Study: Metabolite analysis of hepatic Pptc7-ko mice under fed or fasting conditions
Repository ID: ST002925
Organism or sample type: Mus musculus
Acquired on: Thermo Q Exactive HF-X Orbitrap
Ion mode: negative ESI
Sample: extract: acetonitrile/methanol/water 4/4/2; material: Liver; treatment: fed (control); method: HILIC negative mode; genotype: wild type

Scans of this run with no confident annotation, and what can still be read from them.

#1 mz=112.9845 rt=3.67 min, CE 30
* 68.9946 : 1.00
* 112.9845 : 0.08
Tentatively Trifluoroacetic acid, O=C(O)C(F)(F)F (C2HF3O2, [M-H]-).
Peak formulas, by exact mass: 68.9946 CF3- (CO2 lost); 112.9845 C2F3O2- (precursor)
Possible structures for C2HF3O2 [M-H]- (probability): Trifluoroacetic acid, O=C(O)C(F)(F)F, p=0.65; none of these, p=0.35

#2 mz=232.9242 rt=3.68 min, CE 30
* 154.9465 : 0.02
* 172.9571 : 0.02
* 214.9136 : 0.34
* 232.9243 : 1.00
Likely inorganic or metal-containing ion.

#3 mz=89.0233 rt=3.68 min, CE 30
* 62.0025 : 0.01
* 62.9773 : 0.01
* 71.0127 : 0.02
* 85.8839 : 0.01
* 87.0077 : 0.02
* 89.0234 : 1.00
Likely formula C3H6O3 ([M-H]-, ion C3H5O3-).

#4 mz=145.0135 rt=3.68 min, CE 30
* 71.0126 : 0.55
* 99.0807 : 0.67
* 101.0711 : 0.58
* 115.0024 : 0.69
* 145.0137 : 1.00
Tentative composition C5H5O5-. The spectrum may be mixed.

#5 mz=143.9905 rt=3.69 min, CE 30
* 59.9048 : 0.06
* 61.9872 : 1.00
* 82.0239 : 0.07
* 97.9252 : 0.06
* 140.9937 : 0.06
Likely inorganic or metal-containing ion.

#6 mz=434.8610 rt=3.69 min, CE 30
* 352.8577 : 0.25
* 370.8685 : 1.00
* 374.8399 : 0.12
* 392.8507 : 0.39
Likely inorganic or metal-containing ion.

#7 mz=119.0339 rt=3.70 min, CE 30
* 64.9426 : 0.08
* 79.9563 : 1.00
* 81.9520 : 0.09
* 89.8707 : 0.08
Tentative composition C4H7O4-. This scan alone may not settle the call. Some main peaks are unassigned, so the spectrum may be mixed.

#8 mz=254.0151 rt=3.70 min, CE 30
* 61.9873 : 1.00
Ranked ion formulas (unconfirmed): C7H12NO5S2- 0.43.

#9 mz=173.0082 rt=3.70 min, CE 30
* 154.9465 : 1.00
Tentative composition C5H2N4NaO2-. Another ion of the same compound would help confirm this. Some main peaks are unassigned, so the spectrum may be mixed. The spectrum may be mixed.

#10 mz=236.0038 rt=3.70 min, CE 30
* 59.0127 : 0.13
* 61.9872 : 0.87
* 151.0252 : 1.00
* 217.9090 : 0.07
Ranked ion formulas (unconfirmed): C7H10NO4S2- 0.27.

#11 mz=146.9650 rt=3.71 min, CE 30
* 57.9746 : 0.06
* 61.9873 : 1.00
Likely inorganic or metal-containing ion.

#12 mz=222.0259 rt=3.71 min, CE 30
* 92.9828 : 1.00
Tentatively 2-acetamido-3-(methylsulfanylmethylsulfanyl)propanoic acid, CSCSCC(NC(C)=O)C(=O)O or a related isomer (C7H13NO3S2, [M-H]-).
Peak formulas, by exact mass: 92.9828 C2H5S2-
Possible structures for C7H13NO3S2 [M-H]- (probability): 2-acetamido-3-(methylsulfanylmethylsulfanyl)propanoic acid, CSCSCC(NC(C)=O)C(=O)O, p=0.28; none of these, p=0.72

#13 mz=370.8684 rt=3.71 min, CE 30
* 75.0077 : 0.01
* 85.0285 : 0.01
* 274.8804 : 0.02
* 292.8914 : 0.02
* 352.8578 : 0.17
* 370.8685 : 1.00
Likely inorganic or metal-containing ion. This scan alone may not settle the call.

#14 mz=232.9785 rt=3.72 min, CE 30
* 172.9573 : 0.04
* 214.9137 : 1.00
Likely inorganic or metal-containing ion. The spectrum may be mixed.

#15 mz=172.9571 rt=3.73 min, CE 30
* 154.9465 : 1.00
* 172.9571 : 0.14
Likely inorganic or metal-containing ion.

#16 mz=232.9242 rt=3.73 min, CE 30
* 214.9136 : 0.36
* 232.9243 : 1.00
Likely inorganic or metal-containing ion.
